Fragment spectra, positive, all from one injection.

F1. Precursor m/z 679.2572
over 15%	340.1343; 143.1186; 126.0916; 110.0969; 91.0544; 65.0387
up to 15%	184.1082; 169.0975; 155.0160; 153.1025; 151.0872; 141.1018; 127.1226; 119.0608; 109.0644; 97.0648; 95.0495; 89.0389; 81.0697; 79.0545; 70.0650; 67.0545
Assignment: The ion at 340.1343 would be the monomer if this is a proton-bound dimer. Fragments with one fitting formula: 169.0975 C8H13N2O2+, 153.1025 C8H13N2O+, 127.1226 C7H15N2+, 126.0916 C7H12NO+, 110.0969 C7H12N+, 95.0495 C6H7O+, 91.0544 C7H7+, 89.0389 C7H5+, 81.0697 C6H9+, 79.0545 C6H7+, 70.0650 C4H8N+, 65.0387 C5H5+. Commonly read as 91.0544 (benzyl or tropylium), though other structures fit. Elutes at 4.6 min.

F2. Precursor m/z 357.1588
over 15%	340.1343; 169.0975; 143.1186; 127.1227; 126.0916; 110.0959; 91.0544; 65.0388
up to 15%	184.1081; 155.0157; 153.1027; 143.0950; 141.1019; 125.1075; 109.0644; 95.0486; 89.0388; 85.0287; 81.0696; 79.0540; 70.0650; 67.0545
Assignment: Fragments with one fitting formula: 169.0975 C8H13N2O2+, 153.1027 C8H13N2O+, 141.1019 C7H13N2O+, 127.1227 C7H15N2+, 126.0916 C7H12NO+, 125.1075 C7H13N2+, 110.0959 C7H12N+, 109.0644 C7H9O+, 91.0544 C7H7+, 89.0388 C7H5+, 85.0287 C4H5O2+, 81.0696 C6H9+, 79.0540 C6H7+, 70.0650 C4H8N+, 67.0545 C5H7+, 65.0388 C5H5+. Commonly read as 91.0544 (benzyl or tropylium), though other structures fit. Elutes at 4.6 min.

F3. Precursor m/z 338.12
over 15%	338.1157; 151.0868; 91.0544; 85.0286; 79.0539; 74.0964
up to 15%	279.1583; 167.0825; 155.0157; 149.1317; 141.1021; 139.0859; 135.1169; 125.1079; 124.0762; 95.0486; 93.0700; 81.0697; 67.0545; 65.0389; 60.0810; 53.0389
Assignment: Fragments with one fitting formula: 135.1169 C10H15+, 125.1079 C7H13N2+, 124.0762 C7H10NO+, 93.0700 C7H9+, 91.0544 C7H7+, 85.0286 C4H5O2+, 81.0697 C6H9+, 79.0539 C6H7+, 74.0964 C4H12N+, 67.0545 C5H7+, 65.0389 C5H5+, 60.0810 C3H10N+, 53.0389 C4H5+. Commonly read as 91.0544 (benzyl or tropylium), 85.0286 (the acylcarnitine marker), though other structures fit. Elutes at 4.6 min.

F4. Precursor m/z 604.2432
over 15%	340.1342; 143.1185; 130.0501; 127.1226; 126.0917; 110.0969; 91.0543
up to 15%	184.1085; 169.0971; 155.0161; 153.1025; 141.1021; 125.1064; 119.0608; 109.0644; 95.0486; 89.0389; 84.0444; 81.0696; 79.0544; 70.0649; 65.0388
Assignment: Fragments with one fitting formula: 169.0971 C8H13N2O2+, 153.1025 C8H13N2O+, 143.1185 C7H15N2O+, 130.0501 C5H8NO3+, 127.1226 C7H15N2+, 126.0917 C7H12NO+, 110.0969 C7H12N+, 91.0543 C7H7+, 89.0389 C7H5+, 84.0444 C4H6NO+, 81.0696 C6H9+, 79.0544 C6H7+, 65.0388 C5H5+. Commonly read as 91.0543 (benzyl or tropylium), though other structures fit. Elutes at 4.6 min.

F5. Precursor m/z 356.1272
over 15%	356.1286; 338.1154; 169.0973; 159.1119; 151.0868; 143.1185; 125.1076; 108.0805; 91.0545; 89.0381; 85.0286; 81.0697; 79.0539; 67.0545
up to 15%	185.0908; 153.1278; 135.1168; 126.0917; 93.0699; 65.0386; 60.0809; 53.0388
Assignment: Fragments with one fitting formula: 169.0973 C8H13N2O2+, 153.1278 C10H17O+, 151.0868 C8H11N2O+, 143.1185 C7H15N2O+, 135.1168 C10H15+, 126.0917 C7H12NO+, 125.1076 C7H13N2+, 108.0805 C7H10N+, 93.0699 C7H9+, 91.0545 C7H7+, 89.0381 C7H5+, 85.0286 C4H5O2+, 81.0697 C6H9+, 79.0539 C6H7+, 67.0545 C5H7+, 65.0386 C5H5+, 60.0809 C3H10N+, 53.0388 C4H5+. Commonly read as 91.0545 (benzyl or tropylium), 85.0286 (the acylcarnitine marker), though other structures fit. Elutes at 4.6 min.

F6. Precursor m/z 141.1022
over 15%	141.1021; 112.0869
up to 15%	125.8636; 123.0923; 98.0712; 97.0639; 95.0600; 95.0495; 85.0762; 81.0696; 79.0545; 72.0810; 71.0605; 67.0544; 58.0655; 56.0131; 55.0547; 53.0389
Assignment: Fragments with one fitting formula: 112.0869 C5H10N3+, 98.0712 C4H8N3+, 95.0600 C5H7N2+, 95.0495 C6H7O+, 85.0762 C4H9N2+, 81.0696 C6H9+, 79.0545 C6H7+, 72.0810 C4H10N+, 71.0605 C3H7N2+, 67.0544 C5H7+, 58.0655 C3H8N+, 56.0131 C2H2NO+, 55.0547 C4H7+, 53.0389 C4H5+. Elutes at 4.7 min.

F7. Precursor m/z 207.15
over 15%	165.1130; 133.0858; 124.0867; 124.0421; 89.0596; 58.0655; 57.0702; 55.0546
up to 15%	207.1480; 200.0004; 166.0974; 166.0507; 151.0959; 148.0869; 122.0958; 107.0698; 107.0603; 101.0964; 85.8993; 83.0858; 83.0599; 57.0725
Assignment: Fragments with one fitting formula: 83.0599 C4H7N2+, 58.0655 C3H8N+, 57.0702 C4H9+, 55.0546 C4H7+. Elutes at 4.8 min.

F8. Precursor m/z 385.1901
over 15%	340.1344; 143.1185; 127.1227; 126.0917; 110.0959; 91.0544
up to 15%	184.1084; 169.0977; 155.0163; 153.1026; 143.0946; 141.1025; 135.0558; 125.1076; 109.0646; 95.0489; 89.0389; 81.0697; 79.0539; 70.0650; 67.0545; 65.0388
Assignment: Fragments with one fitting formula: 169.0977 C8H13N2O2+, 153.1026 C8H13N2O+, 127.1227 C7H15N2+, 126.0917 C7H12NO+, 110.0959 C7H12N+, 91.0544 C7H7+, 89.0389 C7H5+, 81.0697 C6H9+, 79.0539 C6H7+, 65.0388 C5H5+. Commonly read as 91.0544 (benzyl or tropylium), though other structures fit. Elutes at 5.3 min.

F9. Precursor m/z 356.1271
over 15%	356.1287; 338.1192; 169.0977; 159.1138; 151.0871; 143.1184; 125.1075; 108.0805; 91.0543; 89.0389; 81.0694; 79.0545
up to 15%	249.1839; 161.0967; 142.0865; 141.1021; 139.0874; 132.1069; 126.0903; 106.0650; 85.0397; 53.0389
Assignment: Fragments with one fitting formula: 169.0977 C8H13N2O2+, 151.0871 C8H11N2O+, 143.1184 C7H15N2O+, 142.0865 C7H12NO2+, 141.1021 C7H13N2O+, 125.1075 C7H13N2+, 108.0805 C7H10N+, 106.0650 C7H8N+, 91.0543 C7H7+, 89.0389 C7H5+, 85.0397 C3H5N2O+, 81.0694 C6H9+, 79.0545 C6H7+, 53.0389 C4H5+. Commonly read as 91.0543 (benzyl or tropylium), though other structures fit. Elutes at 5.5 min.

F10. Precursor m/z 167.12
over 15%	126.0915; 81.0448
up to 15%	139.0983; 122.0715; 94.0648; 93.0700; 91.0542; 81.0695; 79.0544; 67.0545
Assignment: Fragments with one fitting formula: 126.0915 C7H12NO+, 93.0700 C7H9+, 67.0545 C5H7+. Elutes at 5.7 min.

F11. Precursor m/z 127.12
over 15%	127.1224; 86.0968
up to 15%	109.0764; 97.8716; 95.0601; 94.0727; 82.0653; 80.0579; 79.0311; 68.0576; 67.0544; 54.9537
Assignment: Unknown. Elutes at 5.8 min.

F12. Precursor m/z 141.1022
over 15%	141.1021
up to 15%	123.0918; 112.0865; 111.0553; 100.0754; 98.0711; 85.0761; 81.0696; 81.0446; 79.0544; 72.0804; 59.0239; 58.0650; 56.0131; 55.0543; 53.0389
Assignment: Fragments with one fitting formula: 123.0918 C7H11N2+, 112.0865 C5H10N3+, 111.0553 C5H7N2O+, 100.0754 C5H10NO+, 98.0711 C4H8N3+, 85.0761 C4H9N2+, 81.0696 C6H9+, 81.0446 C4H5N2+, 79.0544 C6H7+, 72.0804 C4H10N+, 58.0650 C3H8N+, 56.0131 C2H2NO+, 55.0543 C4H7+, 53.0389 C4H5+. Elutes at 5.8 min.

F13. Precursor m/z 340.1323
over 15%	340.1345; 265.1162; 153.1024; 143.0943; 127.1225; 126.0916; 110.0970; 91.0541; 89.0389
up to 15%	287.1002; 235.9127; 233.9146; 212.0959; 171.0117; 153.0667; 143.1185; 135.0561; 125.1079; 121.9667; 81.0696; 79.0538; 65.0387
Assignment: Fragments with one fitting formula: 153.1024 C8H13N2O+, 143.1185 C7H15N2O+, 127.1225 C7H15N2+, 126.0916 C7H12NO+, 125.1079 C7H13N2+, 110.0970 C7H12N+, 91.0541 C7H7+, 89.0389 C7H5+, 81.0696 C6H9+, 79.0538 C6H7+, 65.0387 C5H5+. Commonly read as 91.0541 (benzyl or tropylium), though other structures fit. Elutes at 6.3 min.

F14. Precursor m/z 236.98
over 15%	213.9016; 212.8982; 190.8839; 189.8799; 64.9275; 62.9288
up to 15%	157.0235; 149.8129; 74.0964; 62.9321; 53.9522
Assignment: Likely inorganic or metal-containing ion. Elutes at 6.3 min.

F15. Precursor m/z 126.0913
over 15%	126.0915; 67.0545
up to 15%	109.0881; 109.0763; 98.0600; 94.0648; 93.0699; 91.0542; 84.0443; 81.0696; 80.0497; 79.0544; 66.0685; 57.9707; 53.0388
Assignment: Fragments with one fitting formula: 98.0600 C5H8NO+, 94.0648 C6H8N+, 93.0699 C7H9+, 81.0696 C6H9+, 80.0497 C5H6N+, 79.0544 C6H7+, 67.0545 C5H7+, 53.0388 C4H5+. Elutes at 6.4 min.

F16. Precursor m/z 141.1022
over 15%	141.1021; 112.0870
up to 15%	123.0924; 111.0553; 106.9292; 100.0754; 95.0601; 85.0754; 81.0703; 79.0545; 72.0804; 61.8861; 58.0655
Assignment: Fragments with one fitting formula: 112.0870 C5H10N3+, 111.0553 C5H7N2O+, 100.0754 C5H10NO+, 95.0601 C5H7N2+, 85.0754 C4H9N2+, 81.0703 C6H9+, 79.0545 C6H7+, 72.0804 C4H10N+, 58.0655 C3H8N+. Elutes at 6.6 min.

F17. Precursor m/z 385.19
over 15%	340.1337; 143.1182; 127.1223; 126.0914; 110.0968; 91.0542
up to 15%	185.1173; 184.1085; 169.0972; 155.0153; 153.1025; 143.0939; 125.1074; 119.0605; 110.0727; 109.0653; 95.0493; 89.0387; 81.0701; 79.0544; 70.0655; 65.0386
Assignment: Fragments with one fitting formula: 169.0972 C8H13N2O2+, 153.1025 C8H13N2O+, 143.1182 C7H15N2O+, 126.0914 C7H12NO+, 125.1074 C7H13N2+, 110.0968 C7H12N+, 95.0493 C6H7O+, 91.0542 C7H7+, 89.0387 C7H5+, 81.0701 C6H9+, 79.0544 C6H7+, 65.0386 C5H5+. Commonly read as 91.0542 (benzyl or tropylium), though other structures fit. Elutes at 6.7 min.

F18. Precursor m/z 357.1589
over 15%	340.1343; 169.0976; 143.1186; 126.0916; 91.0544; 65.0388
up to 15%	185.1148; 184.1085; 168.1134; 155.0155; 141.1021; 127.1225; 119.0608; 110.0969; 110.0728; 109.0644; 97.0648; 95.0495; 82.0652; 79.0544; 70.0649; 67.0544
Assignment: Fragments with one fitting formula: 169.0976 C8H13N2O2+, 141.1021 C7H13N2O+, 126.0916 C7H12NO+, 119.0608 C7H7N2+, 110.0969 C7H12N+, 109.0644 C7H9O+, 97.0648 C6H9O+, 95.0495 C6H7O+, 91.0544 C7H7+, 79.0544 C6H7+, 70.0649 C4H8N+, 67.0544 C5H7+, 65.0388 C5H5+. Commonly read as 91.0544 (benzyl or tropylium), though other structures fit. Elutes at 6.9 min.

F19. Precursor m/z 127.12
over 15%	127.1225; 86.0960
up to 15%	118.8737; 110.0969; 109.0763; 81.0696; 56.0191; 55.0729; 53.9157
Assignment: Not annotated. Elutes at 6.9 min.

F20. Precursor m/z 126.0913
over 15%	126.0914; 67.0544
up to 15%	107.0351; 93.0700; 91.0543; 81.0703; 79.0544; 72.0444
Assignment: Fragments with one fitting formula: 93.0700 C7H9+, 81.0703 C6H9+, 79.0544 C6H7+, 72.0444 C3H6NO+, 67.0544 C5H7+. Elutes at 6.9 min.

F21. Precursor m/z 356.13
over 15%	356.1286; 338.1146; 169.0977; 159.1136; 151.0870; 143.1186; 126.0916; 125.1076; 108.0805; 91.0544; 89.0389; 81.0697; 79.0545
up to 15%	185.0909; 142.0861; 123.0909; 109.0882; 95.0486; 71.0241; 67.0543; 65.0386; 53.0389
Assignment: Fragments with one fitting formula: 169.0977 C8H13N2O2+, 151.0870 C8H11N2O+, 142.0861 C7H12NO2+, 126.0916 C7H12NO+, 125.1076 C7H13N2+, 108.0805 C7H10N+, 91.0544 C7H7+, 89.0389 C7H5+, 81.0697 C6H9+, 79.0545 C6H7+, 71.0241 C2H3N2O+, 67.0543 C5H7+, 65.0386 C5H5+, 53.0389 C4H5+. Commonly read as 91.0544 (benzyl or tropylium), though other structures fit. Elutes at 7.0 min.

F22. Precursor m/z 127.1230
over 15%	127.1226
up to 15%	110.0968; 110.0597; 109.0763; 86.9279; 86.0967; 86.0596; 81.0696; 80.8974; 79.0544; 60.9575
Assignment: Fragments with one fitting formula: 110.0968 C7H12N+, 86.0967 C5H12N+, 81.0696 C6H9+. Commonly read as 86.0967 (leucine or isoleucine immonium), though other structures fit. Elutes at 7.1 min.

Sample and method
Source: Homo sapiens
MS platform: Q Exactive
Study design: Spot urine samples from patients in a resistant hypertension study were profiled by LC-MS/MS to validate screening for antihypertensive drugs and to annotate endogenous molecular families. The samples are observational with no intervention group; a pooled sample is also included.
Clinical group: resistant hypertension patients
Method: pHILIC, Q Exactive, positive mode MS/MS
Material: urine
Extract: chloroform/methanol/water (1:3:1)
Smoking: NonSmoker
Data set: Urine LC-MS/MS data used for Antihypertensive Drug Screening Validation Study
